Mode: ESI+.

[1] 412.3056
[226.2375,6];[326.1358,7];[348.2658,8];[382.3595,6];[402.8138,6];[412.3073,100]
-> Best ion formula, uncertain: C23H42NO5+. tR 230 s.

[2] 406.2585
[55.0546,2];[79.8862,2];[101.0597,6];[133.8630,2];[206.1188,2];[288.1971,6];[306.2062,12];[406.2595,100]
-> Best ion formula, uncertain: C23H36NO5+. This scan alone may not settle the call. Estimated probability 0.69. tR 221 s.
Peak formulas, by exact mass: m/z 55.0546 C4H7+; m/z 101.0597 C5H9O2+; m/z 306.2062 C18H28NO3+; m/z 406.2595 precursor

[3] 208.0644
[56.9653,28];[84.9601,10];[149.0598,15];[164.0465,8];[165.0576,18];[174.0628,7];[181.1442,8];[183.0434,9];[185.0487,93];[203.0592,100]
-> Reads as calcium adduct ion (CaC9H14NO2+). Estimated probability 0.76. tR 248 s.

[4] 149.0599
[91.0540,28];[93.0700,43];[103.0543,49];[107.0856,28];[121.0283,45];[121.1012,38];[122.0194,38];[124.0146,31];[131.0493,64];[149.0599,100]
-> Ion C9H9O2+, likely [M+H]+ of C9H8O2; structure open. Estimated probability 0.81. tR 243 s.
Peak formulas, by exact mass: m/z 91.0540 C7H7+ (C2H2O2 lost); m/z 93.0700 C7H9+ (C2O2 lost); m/z 103.0543 C8H7+ (CH2O2 lost); m/z 121.0283 C7H5O2+ (C2H4 lost); m/z 131.0493 C9H7O+ (H2O lost); m/z 149.0599 precursor

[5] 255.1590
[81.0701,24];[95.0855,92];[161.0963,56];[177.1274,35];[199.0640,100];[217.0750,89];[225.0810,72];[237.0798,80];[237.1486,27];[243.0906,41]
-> Ion formula C14H23O4+; adduct and structure open. This scan alone may not settle the call. tR 247 s.

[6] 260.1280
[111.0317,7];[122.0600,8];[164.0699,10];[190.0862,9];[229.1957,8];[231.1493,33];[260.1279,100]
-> Best ion formula, uncertain: C15H18NO3+. tR 233 s.

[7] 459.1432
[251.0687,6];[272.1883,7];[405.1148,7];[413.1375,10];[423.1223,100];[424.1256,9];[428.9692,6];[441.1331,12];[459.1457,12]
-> Best ion formula, uncertain: C27H23O7+. This ion alone may not settle the call. Estimated probability 0.62. tR 216 s.
Peak formulas, by exact mass: m/z 413.1375 C26H21O5+ (CH2O2 lost); m/z 423.1223 C27H19O5+ (2 H2O lost); m/z 441.1331 C27H21O6+ (H2O lost); m/z 459.1457 precursor

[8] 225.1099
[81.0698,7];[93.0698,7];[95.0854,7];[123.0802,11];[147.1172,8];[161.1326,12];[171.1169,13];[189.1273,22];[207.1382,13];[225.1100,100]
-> Best ion formula, uncertain: C10H18NaO4+. tR 215 s.

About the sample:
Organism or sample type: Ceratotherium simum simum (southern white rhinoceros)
MS platform: Q Exactive
Preparation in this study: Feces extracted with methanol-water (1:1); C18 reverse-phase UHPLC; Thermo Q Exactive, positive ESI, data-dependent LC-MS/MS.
Extract: methanol-water (1:1)
Setting: zoo
Material: feces
Health: healthy
Method: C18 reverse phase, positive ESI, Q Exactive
Sex: female
Latitude and longitude as deposited: 32.88 N, 117.23 W
Title: SD Zoo - Rhino fecal samples 2019
